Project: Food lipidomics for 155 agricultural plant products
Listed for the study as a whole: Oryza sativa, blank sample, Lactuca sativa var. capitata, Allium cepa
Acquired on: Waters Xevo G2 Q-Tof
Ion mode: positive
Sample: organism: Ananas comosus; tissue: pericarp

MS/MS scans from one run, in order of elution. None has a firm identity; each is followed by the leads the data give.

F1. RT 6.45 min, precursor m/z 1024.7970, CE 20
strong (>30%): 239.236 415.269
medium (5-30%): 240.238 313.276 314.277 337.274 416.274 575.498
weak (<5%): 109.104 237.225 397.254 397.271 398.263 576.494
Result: Tentatively CCCCCC=CCC=CCCCCCCCC(=O)OCC(COC1OC(C(=O)O)C(O)C(O)C1OC(=O)CCCCCCCCCCCCCCC)OC(=O)CCCCCCCCCCCCCCC or a related isomer (C59H106O12, [M+NH4]+). Class: Organooxygen compounds. Estimated probability 0.50.
Peak assignments: 239.236 = C16H31O+ | 337.274 = C21H37O3+ | 397.254 = C29H33O+ | 415.269 = C22H39O7+
Ranked candidates for C59H106O12 [M+NH4]+: 0.50 CCCCCC=CCC=CCCCCCCCC(=O)OCC(COC1OC(C(=O)O)C(O)C(O)C1OC(=O)CCCCCCCCCCCCCCC)OC(=O)CCCCCCCCCCCCCCC | 0.03 CCCCCC=CCC=CCCCCCCCC(=O)OC(COC(=O)CCCCCCCCCCCCCCC)COC1OC(C(=O)O)C(O)C(O)C1OC(=O)CCCCCCCCCCCCCCC (in silico) | 0.47 none of these

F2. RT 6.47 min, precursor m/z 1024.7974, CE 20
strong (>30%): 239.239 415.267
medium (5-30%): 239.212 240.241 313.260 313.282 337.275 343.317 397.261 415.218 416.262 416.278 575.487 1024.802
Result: C59H110NO12+; most likely C59H106O12 as [M+NH4]+. No structure assigned. Class: Organooxygen compounds. A better scan would help confirm this. Estimated probability 0.91.
Peak assignments: 239.239 = C16H31O+ | 337.275 = C21H37O3+ | 415.218 = C17H35O11+ | 415.267 = C22H39O7+ | 416.262 = C21H38NO7+ | 416.278 = C25H38NO4+ | 575.487 = C33H67O7+ | 1024.802 = C59H110NO12+ precursor
Ranked candidates for C59H106O12 [M+NH4]+: 0.30 CCCCCC=CCC=CCCCCCCCC(=O)OCC(COC1OC(C(=O)O)C(O)C(O)C1OC(=O)CCCCCCCCCCCCCCC)OC(=O)CCCCCCCCCCCCCCC | 0.70 none of these

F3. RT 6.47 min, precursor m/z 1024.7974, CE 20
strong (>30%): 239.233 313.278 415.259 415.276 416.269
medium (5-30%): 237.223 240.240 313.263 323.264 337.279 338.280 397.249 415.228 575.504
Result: Ion formula C59H110NO12+; adduct and structure open. Class: Organooxygen compounds. A better scan would help confirm this. Estimated probability 0.95.
Peak assignments: 313.278 = C22H35N+• | 337.279 = C24H35N+• | 397.249 = C21H35NO6+• | 415.228 = C28H31O3+ | 415.259 = C21H37NO7+• | 416.269 = C29H36O2+• | 575.504 = C37H67O4+

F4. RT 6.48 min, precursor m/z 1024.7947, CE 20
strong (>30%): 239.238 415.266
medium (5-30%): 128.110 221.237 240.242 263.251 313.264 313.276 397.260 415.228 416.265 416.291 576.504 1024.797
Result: Ion formula C59H110NO12+; adduct and structure open. A better scan would help confirm this. Estimated probability 0.95.
Peak assignments: 239.238 = C16H31O+ | 313.276 = C22H35N+• | 397.260 = C22H37O6+ | 415.228 = C28H31O3+ | 416.265 = C21H38NO7+ | 1024.797 = C59H110NO12+ precursor

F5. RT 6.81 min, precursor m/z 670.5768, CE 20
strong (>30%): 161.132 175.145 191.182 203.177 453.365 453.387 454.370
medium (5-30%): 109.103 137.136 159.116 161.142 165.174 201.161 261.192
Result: Best ion formula, uncertain: C43H76NO4+. A better scan would help confirm this. Some main peaks are unassigned, so the spectrum may be mixed.

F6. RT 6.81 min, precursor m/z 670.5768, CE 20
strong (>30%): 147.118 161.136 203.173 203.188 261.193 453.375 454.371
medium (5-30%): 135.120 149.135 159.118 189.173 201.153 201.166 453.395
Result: Best ion formula, uncertain: C43H76NO4+. Estimated probability 0.53.
Peak assignments: 147.118 = C11H15+ | 453.375 = C31H49O2+ | 453.395 = C28H53O4+ | 454.371 = C30H48NO2+

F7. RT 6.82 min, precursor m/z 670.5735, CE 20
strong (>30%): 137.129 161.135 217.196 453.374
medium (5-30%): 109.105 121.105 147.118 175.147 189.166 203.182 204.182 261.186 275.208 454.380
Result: Best ion formula, uncertain: C43H76NO4+.

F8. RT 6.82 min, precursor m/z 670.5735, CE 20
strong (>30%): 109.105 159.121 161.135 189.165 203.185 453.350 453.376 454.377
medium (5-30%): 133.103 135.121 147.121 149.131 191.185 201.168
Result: Best ion formula, uncertain: C43H76NO4+. A better scan would help confirm this. Some main peaks are unassigned, so the spectrum may be mixed.
